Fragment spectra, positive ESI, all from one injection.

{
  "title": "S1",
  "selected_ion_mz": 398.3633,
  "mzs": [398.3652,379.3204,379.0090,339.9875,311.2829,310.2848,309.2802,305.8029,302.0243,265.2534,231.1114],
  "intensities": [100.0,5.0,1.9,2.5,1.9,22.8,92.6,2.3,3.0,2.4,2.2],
  "ann": ["C24H48NO3+ (precursor)","","","","","","C20H37O2+ (C4H11NO lost)","","","",""]
}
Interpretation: [M]+ of C24H48NO3; a weak lead is CCCCCCCCC=CCCCCCCCC(=O)OCC[N+](C)(C)CCO or something close to it. Likely class: Fatty Acyls. Eluted at 5.3 min.
Possible structures for C24H48NO3 [M]+ (probability): CCCCCCCCC=CCCCCCCCC(=O)OCC[N+](C)(C)CCO (0.55); none of these (0.45)

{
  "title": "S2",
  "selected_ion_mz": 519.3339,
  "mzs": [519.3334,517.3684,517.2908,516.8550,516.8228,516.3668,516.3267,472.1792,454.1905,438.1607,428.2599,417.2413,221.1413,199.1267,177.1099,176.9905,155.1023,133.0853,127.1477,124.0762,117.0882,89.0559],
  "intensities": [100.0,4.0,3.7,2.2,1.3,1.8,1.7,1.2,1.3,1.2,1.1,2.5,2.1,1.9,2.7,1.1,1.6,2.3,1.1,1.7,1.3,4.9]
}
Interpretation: Fragments with one fitting formula: 127.1477 C9H19+. Eluted at 4.8 min.

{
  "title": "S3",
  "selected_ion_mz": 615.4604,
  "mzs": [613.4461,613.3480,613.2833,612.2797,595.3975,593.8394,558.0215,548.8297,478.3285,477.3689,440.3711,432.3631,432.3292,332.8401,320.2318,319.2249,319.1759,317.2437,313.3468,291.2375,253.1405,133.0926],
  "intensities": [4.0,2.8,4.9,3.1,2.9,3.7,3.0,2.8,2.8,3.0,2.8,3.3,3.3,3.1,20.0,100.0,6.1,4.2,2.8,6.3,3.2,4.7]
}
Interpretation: The ion is C36H64NaO6+. A better scan would help confirm this. Eluted at 4.7 min.

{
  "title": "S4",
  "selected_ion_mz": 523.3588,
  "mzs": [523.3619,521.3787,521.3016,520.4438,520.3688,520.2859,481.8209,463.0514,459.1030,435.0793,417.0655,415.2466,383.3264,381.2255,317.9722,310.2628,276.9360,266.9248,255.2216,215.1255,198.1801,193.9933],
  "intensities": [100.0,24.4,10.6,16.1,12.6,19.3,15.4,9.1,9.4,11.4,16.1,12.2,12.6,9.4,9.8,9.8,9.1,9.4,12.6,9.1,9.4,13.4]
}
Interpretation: Tentative composition C28H52NaO7+. A better scan would help confirm this. Eluted at 5.5 min.

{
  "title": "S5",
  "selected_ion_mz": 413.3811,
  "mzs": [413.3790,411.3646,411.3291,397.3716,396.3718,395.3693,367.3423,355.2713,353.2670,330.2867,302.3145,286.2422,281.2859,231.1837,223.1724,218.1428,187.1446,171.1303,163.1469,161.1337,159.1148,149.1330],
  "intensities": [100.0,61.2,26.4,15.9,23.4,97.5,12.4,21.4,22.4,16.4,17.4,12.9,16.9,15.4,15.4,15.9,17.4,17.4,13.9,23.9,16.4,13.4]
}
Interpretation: The ion is C29H49O+. A better scan would help confirm this. Eluted at 5.0 min.

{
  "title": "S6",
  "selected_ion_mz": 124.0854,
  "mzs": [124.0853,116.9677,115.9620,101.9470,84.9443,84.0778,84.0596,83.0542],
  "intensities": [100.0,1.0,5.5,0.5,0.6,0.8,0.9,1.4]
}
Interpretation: Tentative composition C6H10N3+. A better scan would help confirm this. Eluted at 7.4 min.

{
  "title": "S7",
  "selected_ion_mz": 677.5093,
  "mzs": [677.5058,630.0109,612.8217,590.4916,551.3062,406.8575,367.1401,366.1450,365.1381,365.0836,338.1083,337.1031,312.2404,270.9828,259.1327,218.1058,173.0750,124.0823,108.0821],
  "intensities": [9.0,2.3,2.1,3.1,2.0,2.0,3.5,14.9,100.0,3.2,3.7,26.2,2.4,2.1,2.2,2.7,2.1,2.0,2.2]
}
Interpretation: Tentative composition C37H70N2NaO7+. A better scan would help confirm this. Eluted at 6.8 min.

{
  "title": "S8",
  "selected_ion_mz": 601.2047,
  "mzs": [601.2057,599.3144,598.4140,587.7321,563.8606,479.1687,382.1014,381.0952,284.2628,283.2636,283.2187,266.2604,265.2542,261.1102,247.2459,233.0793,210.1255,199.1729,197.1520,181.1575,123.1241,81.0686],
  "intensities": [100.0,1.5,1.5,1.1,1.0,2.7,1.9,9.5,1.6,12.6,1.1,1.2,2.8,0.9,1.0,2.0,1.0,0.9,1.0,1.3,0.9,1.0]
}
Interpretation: Candidate ion formulas, none certain: C27H38O13P+ (73% of fragment height). Eluted at 4.8 min.

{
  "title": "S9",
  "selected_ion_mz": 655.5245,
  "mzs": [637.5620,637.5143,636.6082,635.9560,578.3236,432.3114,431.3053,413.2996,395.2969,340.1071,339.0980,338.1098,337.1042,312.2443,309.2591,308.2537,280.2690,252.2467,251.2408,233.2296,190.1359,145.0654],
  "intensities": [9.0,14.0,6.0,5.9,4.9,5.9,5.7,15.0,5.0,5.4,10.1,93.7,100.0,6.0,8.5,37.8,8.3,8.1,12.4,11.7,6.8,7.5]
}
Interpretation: Tentative composition C37H71N2O7+. Eluted at 6.7 min.

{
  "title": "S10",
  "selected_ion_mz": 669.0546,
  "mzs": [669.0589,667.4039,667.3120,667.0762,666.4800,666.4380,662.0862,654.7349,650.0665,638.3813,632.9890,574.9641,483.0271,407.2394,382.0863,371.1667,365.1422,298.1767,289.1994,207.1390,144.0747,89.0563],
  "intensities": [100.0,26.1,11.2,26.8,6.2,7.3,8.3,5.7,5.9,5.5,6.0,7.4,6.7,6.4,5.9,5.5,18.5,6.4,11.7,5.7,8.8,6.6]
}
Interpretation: Fragments with one fitting formula: 144.0747 C5H10N3O2+. Eluted at 4.5 min.

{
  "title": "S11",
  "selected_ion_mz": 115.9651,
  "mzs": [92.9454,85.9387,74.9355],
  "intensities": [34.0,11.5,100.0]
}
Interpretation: Likely inorganic or metal-containing ion. A better scan would help confirm this. Eluted at 6.6 min.

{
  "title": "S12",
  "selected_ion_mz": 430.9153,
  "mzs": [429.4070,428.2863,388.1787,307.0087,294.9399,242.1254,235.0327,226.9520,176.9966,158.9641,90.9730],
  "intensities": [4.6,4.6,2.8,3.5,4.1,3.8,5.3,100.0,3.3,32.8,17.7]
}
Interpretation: Likely inorganic or metal-containing ion. Eluted at 7.5 min.

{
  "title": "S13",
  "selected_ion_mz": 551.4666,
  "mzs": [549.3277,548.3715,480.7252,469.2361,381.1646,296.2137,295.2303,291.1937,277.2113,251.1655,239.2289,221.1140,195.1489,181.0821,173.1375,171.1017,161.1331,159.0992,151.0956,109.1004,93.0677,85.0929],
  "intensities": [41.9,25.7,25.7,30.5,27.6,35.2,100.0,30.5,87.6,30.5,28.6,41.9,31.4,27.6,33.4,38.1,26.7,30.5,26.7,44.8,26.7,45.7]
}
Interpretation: Tentative composition C34H63O5+. A better scan would help confirm this. Eluted at 5.9 min.

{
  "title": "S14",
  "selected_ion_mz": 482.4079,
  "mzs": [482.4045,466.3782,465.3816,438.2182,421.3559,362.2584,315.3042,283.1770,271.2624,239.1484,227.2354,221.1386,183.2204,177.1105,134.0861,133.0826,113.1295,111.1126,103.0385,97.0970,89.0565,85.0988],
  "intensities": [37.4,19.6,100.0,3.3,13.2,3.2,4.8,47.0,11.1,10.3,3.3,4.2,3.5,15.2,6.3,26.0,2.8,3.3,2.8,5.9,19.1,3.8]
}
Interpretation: Tentative composition C25H56NO7+. This spectrum alone may not be enough to confirm it. Eluted at 5.0 min.

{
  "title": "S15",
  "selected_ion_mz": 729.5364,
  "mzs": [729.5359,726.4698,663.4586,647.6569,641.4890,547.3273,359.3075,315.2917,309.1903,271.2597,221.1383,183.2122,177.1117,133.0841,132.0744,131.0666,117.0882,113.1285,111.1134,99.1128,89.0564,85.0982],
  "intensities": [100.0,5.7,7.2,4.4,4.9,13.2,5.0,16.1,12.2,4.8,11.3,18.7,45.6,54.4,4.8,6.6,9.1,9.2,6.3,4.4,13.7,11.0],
  "ann": ["C37H77O13+ (precursor)","","C35H67O11+ (C2H10O2 lost)","","","C24H51O13+","","","C14H29O7+","C17H35O2+","C10H21O5+","","C8H17O4+","C6H13O3+","","","","","","","",""]
}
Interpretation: Likely formula C37H76O13 ([M+H]+, ion C37H77O13+). A better scan would help confirm this. Eluted at 4.9 min.
Possible structures for C37H76O13 [M+H]+ (probability): CCCCCCCCCCCCCOCCOCCOCCOCCOCCOCCOCCOCCOCCOCCOCCOCCO (0.21); none of these (0.79)

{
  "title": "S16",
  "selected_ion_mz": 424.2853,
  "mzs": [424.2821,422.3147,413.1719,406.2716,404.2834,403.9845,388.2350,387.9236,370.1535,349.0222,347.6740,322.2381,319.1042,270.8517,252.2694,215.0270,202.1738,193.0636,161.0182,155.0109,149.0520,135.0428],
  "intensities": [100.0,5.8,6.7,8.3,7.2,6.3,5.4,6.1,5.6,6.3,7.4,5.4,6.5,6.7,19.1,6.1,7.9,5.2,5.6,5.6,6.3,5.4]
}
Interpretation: Neutral losses: H2O to 406.2716. Eluted at 4.3 min.

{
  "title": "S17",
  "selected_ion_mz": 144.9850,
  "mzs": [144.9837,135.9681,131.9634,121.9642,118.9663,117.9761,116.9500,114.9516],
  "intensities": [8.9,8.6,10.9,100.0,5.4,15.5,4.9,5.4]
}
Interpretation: Likely inorganic or metal-containing ion. A better scan would help confirm this. Eluted at 7.0 min.

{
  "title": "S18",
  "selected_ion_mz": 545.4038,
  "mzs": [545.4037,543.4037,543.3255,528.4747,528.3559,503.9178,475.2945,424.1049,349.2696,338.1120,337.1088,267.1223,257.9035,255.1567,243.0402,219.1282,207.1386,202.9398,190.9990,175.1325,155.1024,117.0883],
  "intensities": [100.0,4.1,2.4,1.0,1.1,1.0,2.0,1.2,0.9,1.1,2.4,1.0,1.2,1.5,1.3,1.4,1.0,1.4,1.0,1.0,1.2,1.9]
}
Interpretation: Tentative composition C28H58NaO8+. Another ion of the same compound would help confirm this. Eluted at 5.1 min.

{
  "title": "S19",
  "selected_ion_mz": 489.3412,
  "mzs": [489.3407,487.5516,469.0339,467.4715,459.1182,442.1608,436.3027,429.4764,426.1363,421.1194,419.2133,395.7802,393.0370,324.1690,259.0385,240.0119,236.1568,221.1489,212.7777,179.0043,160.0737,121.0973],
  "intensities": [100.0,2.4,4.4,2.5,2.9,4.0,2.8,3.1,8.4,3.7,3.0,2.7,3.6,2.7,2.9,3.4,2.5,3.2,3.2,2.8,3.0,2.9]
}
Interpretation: Tentative composition C26H49O8+. Another ion of the same compound would help confirm this. Eluted at 4.3 min.

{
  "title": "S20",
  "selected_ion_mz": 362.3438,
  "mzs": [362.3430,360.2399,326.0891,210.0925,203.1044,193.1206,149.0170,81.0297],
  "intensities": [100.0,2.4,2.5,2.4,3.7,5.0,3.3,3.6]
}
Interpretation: The ion is C24H44NO+. A better scan would help confirm this. Eluted at 5.8 min.

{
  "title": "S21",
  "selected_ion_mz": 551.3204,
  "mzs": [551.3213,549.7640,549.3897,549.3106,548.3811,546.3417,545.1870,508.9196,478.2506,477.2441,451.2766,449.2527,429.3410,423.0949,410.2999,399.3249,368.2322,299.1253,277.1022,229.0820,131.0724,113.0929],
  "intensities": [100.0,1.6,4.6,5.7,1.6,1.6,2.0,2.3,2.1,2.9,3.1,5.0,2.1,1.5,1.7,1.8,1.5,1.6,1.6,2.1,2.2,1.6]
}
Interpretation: Neutral losses: C2H8NO4P to 410.2999. Eluted at 5.4 min.

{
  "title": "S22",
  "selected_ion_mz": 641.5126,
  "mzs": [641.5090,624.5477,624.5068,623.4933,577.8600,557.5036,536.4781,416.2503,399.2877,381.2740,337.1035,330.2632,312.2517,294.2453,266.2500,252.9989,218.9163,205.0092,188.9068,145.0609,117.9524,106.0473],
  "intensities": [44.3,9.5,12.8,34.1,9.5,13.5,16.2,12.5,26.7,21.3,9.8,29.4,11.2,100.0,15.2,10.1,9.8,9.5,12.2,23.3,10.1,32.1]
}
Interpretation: Tentative composition C36H69N2O7+. Eluted at 6.6 min.

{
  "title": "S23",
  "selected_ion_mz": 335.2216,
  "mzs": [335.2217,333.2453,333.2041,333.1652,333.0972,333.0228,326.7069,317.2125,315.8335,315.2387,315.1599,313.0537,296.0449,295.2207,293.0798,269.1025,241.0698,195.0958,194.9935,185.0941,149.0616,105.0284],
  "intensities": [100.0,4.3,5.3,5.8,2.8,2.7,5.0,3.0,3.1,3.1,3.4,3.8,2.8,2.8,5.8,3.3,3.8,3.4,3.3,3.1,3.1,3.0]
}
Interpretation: Tentative composition C18H32NaO4+. A better scan would help confirm this. Eluted at 4.1 min.

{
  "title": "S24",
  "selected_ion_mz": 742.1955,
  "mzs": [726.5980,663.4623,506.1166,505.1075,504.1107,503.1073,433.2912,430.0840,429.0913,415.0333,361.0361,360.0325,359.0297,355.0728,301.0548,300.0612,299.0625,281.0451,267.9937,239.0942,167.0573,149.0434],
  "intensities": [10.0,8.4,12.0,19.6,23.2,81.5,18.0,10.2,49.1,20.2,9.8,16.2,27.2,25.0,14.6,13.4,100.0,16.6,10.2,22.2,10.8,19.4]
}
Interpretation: Candidate ion formulas, none certain: C35H36NO17+ (92% of fragment height). Eluted at 6.4 min.

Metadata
Organism or sample type: Homo sapiens
MS platform: maXis
Study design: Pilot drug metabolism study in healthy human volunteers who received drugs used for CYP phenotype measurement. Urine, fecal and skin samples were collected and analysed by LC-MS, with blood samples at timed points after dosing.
Clinical group: healthy
Material: feces
Dataset: DrugMetabolism
Tags: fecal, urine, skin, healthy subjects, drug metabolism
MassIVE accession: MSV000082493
